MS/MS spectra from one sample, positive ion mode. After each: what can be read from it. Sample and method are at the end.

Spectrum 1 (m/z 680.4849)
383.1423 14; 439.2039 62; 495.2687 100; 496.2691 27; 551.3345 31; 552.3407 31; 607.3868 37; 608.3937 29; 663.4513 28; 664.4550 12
Likely Tris(2,4-di-tert-butylphenyl)phosphate, CC(C)(C)c1ccc(OP(=O)(Oc2ccc(C(C)(C)C)cc2C(C)(C)C)Oc2ccc(C(C)(C)C)cc2C(C)(C)C)c(C(C)(C)C)c1 (C42H63O4P, [M+NH4]+). Estimated probability 0.83. Eluted at 7.4 min.
Peak formulas, by exact mass: m/z 663.4513 C42H64O4P+ (loss of NH3) | m/z 607.3868 C38H56O4P+ (loss of C4H11N) | m/z 551.3345 C34H48O4P+ | m/z 495.2687 C30H40O4P+ | m/z 439.2039 C26H32O4P+ | m/z 383.1423 C22H24O4P+
Chance of each structure for C42H63O4P [M+NH4]+: 83% Tris(2,4-di-tert-butylphenyl)phosphate, CC(C)(C)c1ccc(OP(=O)(Oc2ccc(C(C)(C)C)cc2C(C)(C)C)Oc2ccc(C(C)(C)C)cc2C(C)(C)C)c(C(C)(C)C)c1 | 17% none of these

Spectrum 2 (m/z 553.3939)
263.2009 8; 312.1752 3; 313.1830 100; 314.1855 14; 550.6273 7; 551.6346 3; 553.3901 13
Ion C30H58NaO5S+, likely [M+Na]+ of C30H58O5S; structure open. Estimated probability 0.71. Eluted at 7.7 min.
Chance of each structure for C30H58O5S [M+Na]+: 37% Didodecyl 3,3'-sulphinylbispropionate, CCCCCCCCCCCCOC(=O)CC[S+]([O-])CCC(=O)OCCCCCCCCCCCC | 63% none of these

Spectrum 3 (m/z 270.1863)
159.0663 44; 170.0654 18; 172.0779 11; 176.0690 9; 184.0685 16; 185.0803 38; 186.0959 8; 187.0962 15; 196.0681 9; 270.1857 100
Tentative composition C18H24NO+. Eluted at 7.8 min.

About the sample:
Organism or sample type: Pseudomonas aeruginosa
MS platform: microTOF LC
Genotype: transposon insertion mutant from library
Strain: PA14
Extract: ethyl acetate/methanol
Dataset: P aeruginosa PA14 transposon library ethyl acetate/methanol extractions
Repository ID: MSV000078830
